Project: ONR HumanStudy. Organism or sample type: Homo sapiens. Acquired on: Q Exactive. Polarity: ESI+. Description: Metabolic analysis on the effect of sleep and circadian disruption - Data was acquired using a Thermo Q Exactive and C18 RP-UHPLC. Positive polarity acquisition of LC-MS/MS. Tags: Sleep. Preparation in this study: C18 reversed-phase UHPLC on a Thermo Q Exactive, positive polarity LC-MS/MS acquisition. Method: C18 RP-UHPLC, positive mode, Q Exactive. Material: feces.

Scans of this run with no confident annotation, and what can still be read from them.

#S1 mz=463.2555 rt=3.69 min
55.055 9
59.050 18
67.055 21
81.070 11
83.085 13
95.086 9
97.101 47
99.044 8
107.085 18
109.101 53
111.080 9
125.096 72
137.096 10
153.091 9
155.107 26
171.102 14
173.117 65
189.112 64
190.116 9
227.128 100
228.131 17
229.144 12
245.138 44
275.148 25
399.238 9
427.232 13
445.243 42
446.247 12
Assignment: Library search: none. Formula candidates: C22H39O10+ 0.70; C23H35N4O6+ 0.27. If right, neutral C22H38O10, [M+H]+. If C22H39O10+: assigned ions: 445.243 C22H37O9+, 427.232 C22H35O8+, 399.238 C21H35O7+, 275.148 C13H23O6+, 245.138 C12H21O5+, 229.144 C12H21O4+, 227.128 C12H19O4+, 189.112 C9H17O4+, 173.117 C9H17O3+, 171.102 C9H15O3+, 155.107 C9H15O2+, 153.091 C9H13O2+, 137.096 C9H13O+, 111.080 C7H11O+, 109.101 C8H13+, 107.085 C8H11+, 99.044 C5H7O2+, 97.101 C7H13+, 95.086 C7H11+, 83.085 C6H11+, 81.070 C6H9+, 67.055 C5H7+, 59.050 C3H7O+, 55.055 C4H7+. Neutral losses: H2O to 445.243, 2 H2O to 427.232.

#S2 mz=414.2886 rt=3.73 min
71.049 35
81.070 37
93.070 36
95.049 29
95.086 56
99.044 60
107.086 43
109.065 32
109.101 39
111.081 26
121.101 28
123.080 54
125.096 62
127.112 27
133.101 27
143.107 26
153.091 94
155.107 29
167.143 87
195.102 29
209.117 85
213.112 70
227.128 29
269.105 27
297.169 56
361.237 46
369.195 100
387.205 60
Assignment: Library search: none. Formula: undetermined. Small ions: 133.101 C10H13+, 121.101 C9H13+, 109.101 C8H13+, 107.086 C8H11+, 95.086 C7H11+, 93.070 C7H9+, 81.070 C6H9+.

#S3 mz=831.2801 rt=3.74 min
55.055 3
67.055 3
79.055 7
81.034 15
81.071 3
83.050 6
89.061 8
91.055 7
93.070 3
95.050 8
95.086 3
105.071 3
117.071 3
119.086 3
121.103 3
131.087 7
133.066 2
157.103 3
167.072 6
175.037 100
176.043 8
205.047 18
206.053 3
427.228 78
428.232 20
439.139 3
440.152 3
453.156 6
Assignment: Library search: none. Formula: undetermined. Small ions: 95.050 C6H7O+, 91.055 C7H7+, 89.061 C4H9O2+, 83.050 C5H7O+, 79.055 C6H7+.
